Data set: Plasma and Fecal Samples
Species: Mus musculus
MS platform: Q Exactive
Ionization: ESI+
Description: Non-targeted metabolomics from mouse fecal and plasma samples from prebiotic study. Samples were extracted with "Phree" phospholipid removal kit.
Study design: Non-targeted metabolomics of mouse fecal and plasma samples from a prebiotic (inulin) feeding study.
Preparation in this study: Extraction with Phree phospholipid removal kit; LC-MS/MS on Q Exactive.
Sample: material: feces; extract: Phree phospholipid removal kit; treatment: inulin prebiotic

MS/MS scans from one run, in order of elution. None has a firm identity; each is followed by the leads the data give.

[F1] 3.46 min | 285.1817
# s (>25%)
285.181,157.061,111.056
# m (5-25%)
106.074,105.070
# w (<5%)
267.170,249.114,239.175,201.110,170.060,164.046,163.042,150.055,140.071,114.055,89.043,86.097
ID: Low-mass fragments fit 157.061 C6H9N2O3+, 111.056 C5H7N2O+, 105.070 C8H9+. No confident formula. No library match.

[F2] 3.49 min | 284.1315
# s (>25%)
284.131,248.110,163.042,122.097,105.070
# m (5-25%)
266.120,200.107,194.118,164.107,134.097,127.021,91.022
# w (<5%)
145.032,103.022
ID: C14H22NO3S+; most likely C14H21NO3S as [M+H]+. No structure assigned. Estimated probability 0.85.
Assigned peaks: 284.131 precursor; 248.110 C14H18NOS+ (loss of 2 H2O); 200.107 C13H14NO+ (loss of CH8O2S); 194.118 C11H16NO2+ (loss of C3H6OS); 164.107 C10H14NO+; 163.042 C6H11O3S+; 145.032 C6H9O2S+; 134.097 C9H12N+; 127.021 C6H7OS+; 122.097 C8H12N+; 105.070 C8H9+; 103.022 C4H7OS+; 91.022 C3H7OS+

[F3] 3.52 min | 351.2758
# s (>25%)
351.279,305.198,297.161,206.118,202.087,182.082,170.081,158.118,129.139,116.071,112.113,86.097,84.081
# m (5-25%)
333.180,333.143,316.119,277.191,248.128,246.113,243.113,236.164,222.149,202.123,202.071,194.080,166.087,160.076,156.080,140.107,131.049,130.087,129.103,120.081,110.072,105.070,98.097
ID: Low-mass fragments fit 158.118 C8H16NO2+, 140.107 C8H14NO+, 130.087 C6H12NO2+, 129.139 C7H17N2+, 129.103 C6H13N2O+, 120.081 C8H10N+, 116.071 C5H10NO2+, 112.113 C7H14N+, 105.070 C8H9+, 98.097 C6H12N+, 86.097 C5H12N+, 84.081 C5H10N+. Formula candidates: C19H35N4O2+ (score 0.11, explains 65%). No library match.

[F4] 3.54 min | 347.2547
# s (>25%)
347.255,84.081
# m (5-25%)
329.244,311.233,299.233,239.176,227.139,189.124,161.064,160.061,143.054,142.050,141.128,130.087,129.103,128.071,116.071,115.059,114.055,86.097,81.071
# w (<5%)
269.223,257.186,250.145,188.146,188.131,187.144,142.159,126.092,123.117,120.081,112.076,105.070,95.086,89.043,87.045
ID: Tentative composition C17H35N2O5+. Estimated probability 0.67.
Assigned peaks: 347.255 precursor; 329.244 C17H33N2O4+ (loss of H2O); 311.233 C17H31N2O3+ (loss of 2 H2O); 299.233 C16H31N2O3+ (loss of CH4O2); 269.223 C15H29N2O2+ (loss of C2H6O3); 257.186 C13H25N2O3+ (loss of C4H10O2); 189.124 C8H17N2O3+; 187.144 C9H19N2O2+; 160.061 C6H10NO4+; 142.159 C9H20N+; 142.050 C6H8NO3+; 141.128 C9H17O+; 130.087 C6H12NO2+; 129.103 C6H13N2O+; 128.071 C6H10NO2+; 126.092 C7H12NO+; 123.117 C9H15+; 120.081 C8H10N+; 116.071 C5H10NO2+; 114.055 C5H8NO2+; 112.076 C6H10NO+; 105.070 C8H9+; 95.086 C7H11+; 87.045 C4H7O2+; 86.097 C5H12N+; 84.081 C5H10N+; 81.071 C6H9+
Chance of each structure for C17H34N2O5 [M+H]+: 48% N(2)-acetyl-N(6)-(1,4-dihydroxynonan-3-yl)-lysine, CCCCCC(O)C(CCO)NCCCCC(NC(C)=O)C(=O)O; 52% other

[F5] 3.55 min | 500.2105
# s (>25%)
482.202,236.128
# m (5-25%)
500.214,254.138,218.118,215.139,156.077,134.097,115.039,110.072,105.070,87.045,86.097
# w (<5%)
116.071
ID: Neutral losses: H2O to 482.202. Low-mass fragments fit 156.077 C6H10N3O2+, 134.097 C9H12N+, 115.039 C5H7O3+, 105.070 C8H9+, 87.045 C4H7O2+, 86.097 C5H12N+. Formula candidates: C25H28F2N5O4+ (score 0.13, explains 97%). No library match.

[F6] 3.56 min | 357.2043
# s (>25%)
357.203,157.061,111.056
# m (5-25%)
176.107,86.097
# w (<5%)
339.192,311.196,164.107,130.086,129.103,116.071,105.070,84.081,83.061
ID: Low-mass fragments fit 157.061 C6H9N2O3+, 130.086 C6H12NO2+, 129.103 C6H13N2O+, 116.071 C5H10NO2+, 111.056 C5H7N2O+, 105.070 C8H9+, 86.097 C5H12N+, 84.081 C5H10N+. No confident formula. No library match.

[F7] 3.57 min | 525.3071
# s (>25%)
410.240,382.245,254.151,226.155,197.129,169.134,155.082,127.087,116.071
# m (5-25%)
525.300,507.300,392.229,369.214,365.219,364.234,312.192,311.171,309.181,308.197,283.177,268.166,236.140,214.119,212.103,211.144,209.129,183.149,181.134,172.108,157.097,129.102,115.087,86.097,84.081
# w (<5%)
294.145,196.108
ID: Tentative composition C29H41N4O5+. This scan alone may not settle the call. Estimated probability 0.73.
Assigned peaks: 507.300 C29H39N4O4+ (loss of H2O); 369.214 C17H29N4O5+; 365.219 C18H29N4O4+; 312.192 C15H26N3O4+; 311.171 C14H23N4O4+; 309.181 C16H25N2O4+; 308.197 C16H26N3O3+; 294.145 C14H20N3O4+; 283.177 C13H23N4O3+; 268.166 C13H22N3O3+; 254.151 C12H20N3O3+; 236.140 C12H18N3O2+; 226.155 C11H20N3O2+; 214.119 C9H16N3O3+; 212.103 C9H14N3O3+; 211.144 C11H19N2O2+; 209.129 C11H17N2O2+; 197.129 C10H17N2O2+; 196.108 C9H14N3O2+; 183.149 C10H19N2O+; 181.134 C10H17N2O+; 172.108 C7H14N3O2+; 169.134 C9H17N2O+; 157.097 C7H13N2O2+; 155.082 C7H11N2O2+; 129.102 C6H13N2O+; 127.087 C6H11N2O+; 116.071 C5H10NO2+; 115.087 C5H11N2O+; 86.097 C5H12N+; 84.081 C5H10N+
Chance of each structure for C29H40N4O5 [M+H]+: 22% COc1cc(C=CC(=O)N(CCCNCCCCNCCCN)C(=O)C=Cc2ccc(O)cc2)ccc1O; 78% other

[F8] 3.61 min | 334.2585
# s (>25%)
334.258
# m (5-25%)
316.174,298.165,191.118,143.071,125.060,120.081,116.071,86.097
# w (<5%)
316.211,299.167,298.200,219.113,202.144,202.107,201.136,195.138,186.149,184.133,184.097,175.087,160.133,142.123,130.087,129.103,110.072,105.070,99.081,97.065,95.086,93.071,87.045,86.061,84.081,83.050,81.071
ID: Low-mass fragments fit 142.123 C8H16NO+, 130.087 C6H12NO2+, 129.103 C6H13N2O+, 125.060 C7H9O2+, 120.081 C8H10N+, 116.071 C5H10NO2+, 105.070 C8H9+, 99.081 C6H11O+, 97.065 C6H9O+, 95.086 C7H11+, 93.071 C7H9+, 87.045 C4H7O2+, 86.097 C5H12N+, 86.061 C4H8NO+, 84.081 C5H10N+, 83.050 C5H7O+, 81.071 C6H9+. Formula candidates: C17H36NO5+ (score 0.31, explains 68%). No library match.

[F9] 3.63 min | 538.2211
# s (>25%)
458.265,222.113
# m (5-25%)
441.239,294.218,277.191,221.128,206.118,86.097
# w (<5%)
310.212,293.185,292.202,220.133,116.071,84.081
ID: C25H36N3O8S+; most likely C25H35N3O8S as [M+H]+. No structure assigned. Estimated probability 0.83.
Assigned peaks: 458.265 C25H36N3O5+ (loss of SO3); 441.239 C25H33N2O5+ (loss of H3NO3S); 310.212 C16H28N3O3+; 294.218 C16H28N3O2+; 293.185 C16H25N2O3+; 292.202 C16H26N3O2+; 277.191 C16H25N2O2+; 222.113 C12H16NO3+; 221.128 C12H17N2O2+; 220.133 C13H18NO2+; 206.118 C12H16NO2+; 116.071 C5H10NO2+; 86.097 C5H12N+; 84.081 C5H10N+

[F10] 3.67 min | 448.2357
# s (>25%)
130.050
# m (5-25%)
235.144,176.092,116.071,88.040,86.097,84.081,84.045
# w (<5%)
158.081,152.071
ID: Low-mass fragments fit 130.050 C5H8NO3+, 116.071 C5H10NO2+, 88.040 C3H6NO2+, 86.097 C5H12N+, 84.081 C5H10N+, 84.045 C4H6NO+. No confident formula. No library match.

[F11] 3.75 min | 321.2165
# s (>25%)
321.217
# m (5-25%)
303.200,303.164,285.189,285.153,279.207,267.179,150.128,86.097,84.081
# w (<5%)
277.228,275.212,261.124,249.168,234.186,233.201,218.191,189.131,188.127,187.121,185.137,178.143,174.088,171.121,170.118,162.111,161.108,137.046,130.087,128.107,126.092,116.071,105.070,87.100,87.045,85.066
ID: Tentative composition C18H29N2O3+. This scan alone may not settle the call.

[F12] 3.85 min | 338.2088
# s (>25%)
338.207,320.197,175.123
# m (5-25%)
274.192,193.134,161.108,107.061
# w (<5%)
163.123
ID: C17H28N3O4+; most likely C17H27N3O4 as [M+H]+. No structure assigned. Estimated probability 0.86.
Assigned peaks: 338.207 precursor; 320.197 C17H26N3O3+ (loss of H2O); 274.192 C16H24N3O+ (loss of CH2O2 + H2O); 193.134 C11H17N2O+; 175.123 C11H15N2+; 163.123 C10H15N2+; 161.108 C10H13N2+; 107.061 C6H7N2+

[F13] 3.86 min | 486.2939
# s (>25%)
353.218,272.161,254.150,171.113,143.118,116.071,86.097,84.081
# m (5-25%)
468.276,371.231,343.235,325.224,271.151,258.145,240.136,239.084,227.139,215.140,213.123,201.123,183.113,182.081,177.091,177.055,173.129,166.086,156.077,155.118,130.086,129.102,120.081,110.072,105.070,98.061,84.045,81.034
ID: Low-mass fragments fit 156.077 C6H10N3O2+, 130.086 C6H12NO2+, 120.081 C8H10N+, 116.071 C5H10NO2+, 105.070 C8H9+, 98.061 C5H8NO+, 86.097 C5H12N+, 84.081 C5H10N+, 84.045 C4H6NO+, 81.034 C5H5O+. No confident formula. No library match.

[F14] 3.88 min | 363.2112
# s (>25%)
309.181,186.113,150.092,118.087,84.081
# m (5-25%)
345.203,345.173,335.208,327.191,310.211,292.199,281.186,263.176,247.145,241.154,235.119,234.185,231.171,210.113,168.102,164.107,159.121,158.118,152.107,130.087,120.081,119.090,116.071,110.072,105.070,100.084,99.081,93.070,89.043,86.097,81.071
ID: Tentative composition C16H31N2O7+. This scan alone may not settle the call. Estimated probability 0.71.
Assigned peaks: 345.203 C16H29N2O6+ (loss of H2O); 309.181 C16H25N2O4+ (loss of 3 H2O); 281.186 C15H25N2O3+ (loss of CH6O4); 263.176 C15H23N2O2+; 247.145 C14H19N2O2+; 241.154 C12H21N2O3+; 235.119 C10H19O6+; 234.185 C15H24NO+; 231.171 C11H23N2O3+; 186.113 C9H16NO3+; 168.102 C9H14NO2+; 164.107 C10H14NO+; 158.118 C8H16NO2+; 152.107 C9H14NO+; 150.092 C9H12NO+; 130.087 C6H12NO2+; 120.081 C8H10N+; 118.087 C5H12NO2+; 116.071 C5H10NO2+; 105.070 C8H9+; 99.081 C6H11O+; 93.070 C7H9+; 86.097 C5H12N+; 84.081 C5H10N+; 81.071 C6H9+

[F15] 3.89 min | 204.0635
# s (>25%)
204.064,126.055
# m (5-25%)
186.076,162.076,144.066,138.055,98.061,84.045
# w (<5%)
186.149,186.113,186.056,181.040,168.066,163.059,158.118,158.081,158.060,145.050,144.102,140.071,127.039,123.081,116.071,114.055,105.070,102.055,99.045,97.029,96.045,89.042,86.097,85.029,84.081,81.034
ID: Low-mass fragments fit 140.071 C7H10NO2+, 127.039 C6H7O3+, 126.055 C6H8NO2+, 114.055 C5H8NO2+, 105.070 C8H9+, 102.055 C4H8NO2+, 99.045 C5H7O2+, 98.061 C5H8NO+, 97.029 C5H5O2+, 96.045 C5H6NO+, 85.029 C4H5O2+, 84.081 C5H10N+, 84.045 C4H6NO+. Formula candidates: C9H11NNaO3+ (score 0.09, explains 66%). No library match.

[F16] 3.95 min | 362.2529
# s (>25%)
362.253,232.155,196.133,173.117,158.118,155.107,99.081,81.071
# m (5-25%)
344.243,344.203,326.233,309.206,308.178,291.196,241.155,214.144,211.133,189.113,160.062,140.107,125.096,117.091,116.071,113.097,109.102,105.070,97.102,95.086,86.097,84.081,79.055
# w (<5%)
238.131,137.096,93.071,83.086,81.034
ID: Tentative composition C18H36NO6+. Another ion of the same compound would help confirm this. Estimated probability 0.56.
Assigned peaks: 362.253 precursor; 344.243 C18H34NO5+ (loss of H2O); 326.233 C18H32NO4+ (loss of 2 H2O); 309.206 C18H29O4+ (loss of 2 H2O + NH3); 291.196 C18H27O3+ (loss of H9NO3); 232.155 C11H22NO4+; 214.144 C11H20NO3+; 196.133 C11H18NO2+; 189.113 C9H17O4+; 173.117 C9H17O3+; 158.118 C8H16NO2+; 155.107 C9H15O2+; 140.107 C8H14NO+; 137.096 C9H13O+; 125.096 C8H13O+; 117.091 C6H13O2+; 116.071 C5H10NO2+; 113.097 C7H13O+; 109.102 C8H13+; 105.070 C8H9+; 99.081 C6H11O+; 97.102 C7H13+; 95.086 C7H11+; 93.071 C7H9+; 86.097 C5H12N+; 84.081 C5H10N+; 83.086 C6H11+; 81.071 C6H9+; 81.034 C5H5O+; 79.055 C6H7+
